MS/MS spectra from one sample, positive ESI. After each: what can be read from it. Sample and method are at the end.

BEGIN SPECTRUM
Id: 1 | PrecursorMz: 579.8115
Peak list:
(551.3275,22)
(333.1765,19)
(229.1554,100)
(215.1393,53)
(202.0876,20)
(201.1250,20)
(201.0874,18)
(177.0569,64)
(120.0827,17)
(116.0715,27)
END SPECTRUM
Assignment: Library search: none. No confident formula. Retention 3.4 min.

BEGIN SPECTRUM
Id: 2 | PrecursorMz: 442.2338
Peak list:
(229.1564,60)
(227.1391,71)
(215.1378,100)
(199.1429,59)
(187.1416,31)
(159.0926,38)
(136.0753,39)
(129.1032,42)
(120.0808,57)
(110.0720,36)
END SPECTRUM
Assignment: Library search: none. Tentative formulas, best first: C24H32N3O5+ (74% of fragment height). Retention 3.6 min.

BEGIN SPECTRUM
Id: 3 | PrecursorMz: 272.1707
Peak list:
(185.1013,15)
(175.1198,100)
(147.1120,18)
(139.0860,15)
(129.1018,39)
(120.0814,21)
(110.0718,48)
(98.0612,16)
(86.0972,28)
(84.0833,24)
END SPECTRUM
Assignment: Best ion formula, uncertain: C11H22N5O3+. Estimated probability 0.78. Retention 2.7 min.

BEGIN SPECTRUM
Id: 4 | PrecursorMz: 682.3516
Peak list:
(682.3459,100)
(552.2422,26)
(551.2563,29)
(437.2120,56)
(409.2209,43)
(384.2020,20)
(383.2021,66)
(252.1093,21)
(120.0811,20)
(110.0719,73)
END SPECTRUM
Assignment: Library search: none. No confident formula. Retention 3.0 min.

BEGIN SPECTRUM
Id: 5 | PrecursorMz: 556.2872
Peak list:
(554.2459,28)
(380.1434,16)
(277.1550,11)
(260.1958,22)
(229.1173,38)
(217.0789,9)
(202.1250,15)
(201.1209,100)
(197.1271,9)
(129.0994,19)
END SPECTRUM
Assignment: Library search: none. No confident formula. Retention 4.6 min.

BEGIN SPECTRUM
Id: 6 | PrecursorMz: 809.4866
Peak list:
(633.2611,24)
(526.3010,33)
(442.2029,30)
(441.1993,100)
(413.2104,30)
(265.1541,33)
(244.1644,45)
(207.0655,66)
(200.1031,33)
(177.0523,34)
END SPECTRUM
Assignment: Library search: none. No confident formula. Retention 4.5 min.

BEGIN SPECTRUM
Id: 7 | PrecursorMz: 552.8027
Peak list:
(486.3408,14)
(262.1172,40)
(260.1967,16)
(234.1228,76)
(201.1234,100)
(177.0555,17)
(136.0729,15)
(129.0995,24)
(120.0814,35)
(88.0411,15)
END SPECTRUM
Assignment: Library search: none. No confident formula. Retention 4.6 min.

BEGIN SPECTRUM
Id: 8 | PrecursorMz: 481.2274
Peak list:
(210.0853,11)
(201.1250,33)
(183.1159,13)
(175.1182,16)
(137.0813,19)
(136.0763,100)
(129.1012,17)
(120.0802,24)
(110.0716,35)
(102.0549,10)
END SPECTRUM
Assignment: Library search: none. No confident formula. Small ions: 102.0549 C4H8NO2+. Retention 3.1 min.

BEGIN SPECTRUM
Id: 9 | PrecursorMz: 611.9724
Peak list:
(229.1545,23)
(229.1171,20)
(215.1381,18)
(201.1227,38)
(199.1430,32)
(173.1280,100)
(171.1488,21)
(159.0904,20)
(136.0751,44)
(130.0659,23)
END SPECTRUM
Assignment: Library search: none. No confident formula. Small ions: 159.0904 C10H11N2+. Commonly read as 159.0904 (tryptophan immonium), though other structures fit. Retention 4.4 min.

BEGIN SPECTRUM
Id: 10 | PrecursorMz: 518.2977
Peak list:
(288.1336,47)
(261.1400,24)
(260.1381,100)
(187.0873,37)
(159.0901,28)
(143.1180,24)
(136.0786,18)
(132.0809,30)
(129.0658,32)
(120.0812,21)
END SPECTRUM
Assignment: Likely formula C26H39N5O6 ([M+H]+, ion C26H40N5O6+). Estimated probability 0.85. Retention 4.2 min.
Candidates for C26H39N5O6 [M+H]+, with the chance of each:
  5% CC(C)CC(NC(=O)C(NC(=O)C(Cc1c[nH]c2ccccc12)NC(=O)C(N)C(C)O)C(C)C)C(=O)O (in silico)
  5% CCC(C)C(NC(=O)C(NC(=O)C(Cc1c[nH]c2ccccc12)NC(=O)C(N)C(C)O)C(C)C)C(=O)O (in silico)
  90% something else

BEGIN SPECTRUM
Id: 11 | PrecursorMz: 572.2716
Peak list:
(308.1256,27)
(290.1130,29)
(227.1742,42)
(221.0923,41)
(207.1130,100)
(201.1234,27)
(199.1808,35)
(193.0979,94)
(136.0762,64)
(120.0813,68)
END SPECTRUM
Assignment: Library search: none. No confident formula. Retention 3.7 min.

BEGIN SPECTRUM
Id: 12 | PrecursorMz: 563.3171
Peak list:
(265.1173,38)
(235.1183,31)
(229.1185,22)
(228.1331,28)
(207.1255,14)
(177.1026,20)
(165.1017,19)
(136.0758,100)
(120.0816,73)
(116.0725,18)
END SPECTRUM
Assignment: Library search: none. No confident formula. Small ions: 136.0758 C8H10NO+. Commonly read as 136.0758 (tyrosine immonium), though other structures fit. Retention 3.9 min.

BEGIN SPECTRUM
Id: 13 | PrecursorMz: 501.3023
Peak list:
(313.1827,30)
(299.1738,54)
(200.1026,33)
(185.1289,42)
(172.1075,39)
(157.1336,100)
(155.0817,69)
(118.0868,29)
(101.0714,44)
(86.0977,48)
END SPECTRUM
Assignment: Best ion formula, uncertain: C22H41N6O7+. This spectrum alone may not be enough to confirm it. Estimated probability 0.68. Retention 2.9 min.

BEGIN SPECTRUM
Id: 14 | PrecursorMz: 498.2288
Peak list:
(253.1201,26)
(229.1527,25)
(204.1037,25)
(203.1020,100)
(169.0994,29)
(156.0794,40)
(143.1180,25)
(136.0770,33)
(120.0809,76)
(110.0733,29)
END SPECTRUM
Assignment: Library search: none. No confident formula. Small ions: 156.0794 C11H10N+, 143.1180 C7H15N2O+. Retention 3.7 min.

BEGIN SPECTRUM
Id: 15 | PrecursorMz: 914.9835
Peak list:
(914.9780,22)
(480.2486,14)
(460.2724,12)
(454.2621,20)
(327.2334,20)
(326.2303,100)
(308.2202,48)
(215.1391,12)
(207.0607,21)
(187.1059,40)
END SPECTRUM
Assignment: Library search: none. No confident formula. Retention 4.7 min.

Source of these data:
Source: Mus musculus
Acquired on: maXis
Preparation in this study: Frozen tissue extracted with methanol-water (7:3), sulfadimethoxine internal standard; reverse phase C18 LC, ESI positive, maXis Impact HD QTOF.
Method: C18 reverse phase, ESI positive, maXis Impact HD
Treatment: gavage of phenylalanocholic, leucocholic and tyrosocholic acid mix
Extract: methanol-water (7:3)
Background: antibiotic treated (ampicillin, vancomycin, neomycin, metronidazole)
Health: healthy
Material: caecum
Dataset: Antibiotic Mice All Tissue
Accession: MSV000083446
